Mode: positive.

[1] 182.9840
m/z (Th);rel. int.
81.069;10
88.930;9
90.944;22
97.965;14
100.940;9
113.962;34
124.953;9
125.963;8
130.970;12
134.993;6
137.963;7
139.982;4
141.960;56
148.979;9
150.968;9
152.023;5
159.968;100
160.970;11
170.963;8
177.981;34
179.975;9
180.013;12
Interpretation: Likely inorganic or metal-containing ion. This scan alone may not settle the call. Estimated probability 0.78. Elutes at 0.9 min.

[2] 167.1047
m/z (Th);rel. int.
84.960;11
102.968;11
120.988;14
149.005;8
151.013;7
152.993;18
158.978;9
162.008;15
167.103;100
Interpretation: Tentative composition C6H11N6+. This scan alone may not settle the call. Elutes at 2.3 min.

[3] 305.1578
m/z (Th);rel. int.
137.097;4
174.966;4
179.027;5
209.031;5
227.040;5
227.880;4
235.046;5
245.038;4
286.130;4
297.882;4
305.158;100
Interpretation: Composition C12H26NaO7+; not identified further. This ion alone may not settle the call. Elutes at 1.5 min.

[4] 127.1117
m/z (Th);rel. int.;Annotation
84.969;5;
109.101;100;C8H13+ loss of H2O
110.102;18;
110.942;7;
127.111;26;C8H15O+ precursor
Interpretation: Likely formula C8H14O ([M+H]+, ion C8H15O+). Estimated probability 0.75. Elutes at 2.2 min.

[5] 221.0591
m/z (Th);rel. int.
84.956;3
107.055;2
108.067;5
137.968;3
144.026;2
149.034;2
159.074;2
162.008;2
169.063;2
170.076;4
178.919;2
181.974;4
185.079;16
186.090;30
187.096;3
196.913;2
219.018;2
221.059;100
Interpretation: Likely formula C10H9ClN4 ([M+H]+, ion C10H10ClN4+). This scan alone may not settle the call. Estimated probability 0.92. Elutes at 1.3 min.

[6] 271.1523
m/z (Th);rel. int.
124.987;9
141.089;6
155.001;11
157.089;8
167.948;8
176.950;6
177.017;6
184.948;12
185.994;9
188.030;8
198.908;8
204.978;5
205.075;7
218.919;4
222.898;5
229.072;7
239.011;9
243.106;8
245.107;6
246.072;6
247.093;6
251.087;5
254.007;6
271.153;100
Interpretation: Tentative composition C12H24NaO5+. This ion alone may not settle the call. Elutes at 2.4 min.

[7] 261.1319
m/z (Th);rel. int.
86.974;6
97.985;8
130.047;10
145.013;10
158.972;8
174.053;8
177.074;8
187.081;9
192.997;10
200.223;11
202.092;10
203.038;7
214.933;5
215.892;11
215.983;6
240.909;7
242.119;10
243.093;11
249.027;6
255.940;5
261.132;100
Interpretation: Tentative composition C10H22NaO6+. This ion alone may not settle the call. Elutes at 1.4 min.

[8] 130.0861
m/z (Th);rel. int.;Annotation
84.044;8;C4H6NO+ loss of C2H6O
84.080;46;C5H10N+ loss of CH2O2
85.085;4;
130.086;100;C6H12NO2+ precursor
Interpretation: Tentatively Pipecolic acid, O=C(O)C1CCCCN1 (C6H11NO2, [M+H]+). Likely class: Carboxylic acids and derivatives. Estimated probability 0.70. Elutes at 0.3 min.
Possible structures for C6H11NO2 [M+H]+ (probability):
  0.70 Pipecolic acid, O=C(O)C1CCCCN1
  0.30 other

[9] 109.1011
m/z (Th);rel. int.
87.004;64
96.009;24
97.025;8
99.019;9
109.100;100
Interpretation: Tentative composition C8H13+. This scan alone may not settle the call. Elutes at 2.2 min.

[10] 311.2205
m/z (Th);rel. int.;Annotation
167.104;100;C8H16NaO2+
182.965;6;
189.133;8;
224.019;7;
270.891;10;
274.007;4;
307.966;7;
311.218;11;C16H32NaO4+ precursor
Interpretation: Tentative composition C16H32NaO4+. This scan alone may not settle the call. Estimated probability 0.83. Elutes at 2.2 min.

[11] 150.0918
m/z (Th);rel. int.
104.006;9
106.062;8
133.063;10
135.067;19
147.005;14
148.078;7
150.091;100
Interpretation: Likely formula C9H11NO ([M+H]+, ion C9H12NO+). Elutes at 0.3 min.

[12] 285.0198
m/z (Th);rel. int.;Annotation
101.032;6;
108.043;11;C6H6NO+
109.052;7;
130.018;8;
140.156;5;
154.997;6;
156.011;100;C6H6NO2S+
157.013;24;
157.980;5;
158.006;17;
171.082;8;
173.014;10;
174.985;6;
177.056;9;
187.959;5;
197.115;6;
200.131;5;
202.874;5;
206.053;6;
208.108;6;
229.013;5;
237.030;5;
243.062;7;
245.046;6;
247.090;6;
255.073;5;
266.901;5;
270.052;7;
Interpretation: Tentatively Sulfaclozine, Nc1ccc(S(=O)(=O)Nc2cncc(Cl)n2)cc1 (C10H9ClN4O2S, [M+H]+). Likely class: Benzene and substituted derivatives. Estimated probability 0.58. Elutes at 2.3 min.
Possible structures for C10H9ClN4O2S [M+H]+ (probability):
  0.58 Sulfaclozine, Nc1ccc(S(=O)(=O)Nc2cncc(Cl)n2)cc1
  0.36 Sulfachloropyridazine, Nc1ccc(S(=O)(=O)Nc2ccc(Cl)nn2)cc1
  0.06 other

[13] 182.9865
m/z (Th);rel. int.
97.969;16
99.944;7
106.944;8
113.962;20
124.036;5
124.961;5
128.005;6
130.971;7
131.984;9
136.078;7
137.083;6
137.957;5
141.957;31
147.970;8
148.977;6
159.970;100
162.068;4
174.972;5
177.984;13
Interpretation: Likely inorganic or metal-containing ion. Estimated probability 0.80. Elutes at 0.4 min.

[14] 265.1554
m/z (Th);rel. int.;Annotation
89.046;7;
89.103;7;
97.101;5;C7H13+
121.083;6;
138.976;5;
145.028;31;C9H5O2+
146.036;3;
151.080;7;
177.053;98;C10H9O3+ loss of C4H12N2
178.061;7;
199.989;10;
203.985;4;
210.135;6;
212.972;3;
213.107;4;
214.145;4;
221.014;4;
223.035;6;
225.916;4;
237.877;4;
240.965;6;
242.975;3;
248.131;10;
250.070;5;
253.068;3;
253.961;6;
254.916;6;
265.155;100;C14H21N2O3+ precursor
Interpretation: Tentatively Feruloylputrescine, COc1cc(C=CC(=O)NCCCCN)ccc1O (C14H20N2O3, [M+H]+). Likely class: Cinnamic acids and derivatives. This scan alone may not settle the call. Estimated probability 0.52. Elutes at 1.5 min.
Possible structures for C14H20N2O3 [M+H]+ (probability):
  0.52 Feruloylputrescine, COc1cc(C=CC(=O)NCCCCN)ccc1O
  0.48 other

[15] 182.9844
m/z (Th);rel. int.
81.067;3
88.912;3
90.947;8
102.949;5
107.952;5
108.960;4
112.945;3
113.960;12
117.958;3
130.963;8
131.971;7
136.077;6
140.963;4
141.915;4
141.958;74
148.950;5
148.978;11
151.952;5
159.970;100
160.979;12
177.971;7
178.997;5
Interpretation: Likely inorganic or metal-containing ion. Estimated probability 0.80. Elutes at 0.4 min.

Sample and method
Organism or sample type: Citrus sinensis
Acquired on: maXis 4G
Study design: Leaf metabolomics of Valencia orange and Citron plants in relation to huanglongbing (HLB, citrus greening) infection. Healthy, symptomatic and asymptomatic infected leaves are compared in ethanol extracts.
Extract: ethanol
Material: leaf
Strain: Valencia orange
Project: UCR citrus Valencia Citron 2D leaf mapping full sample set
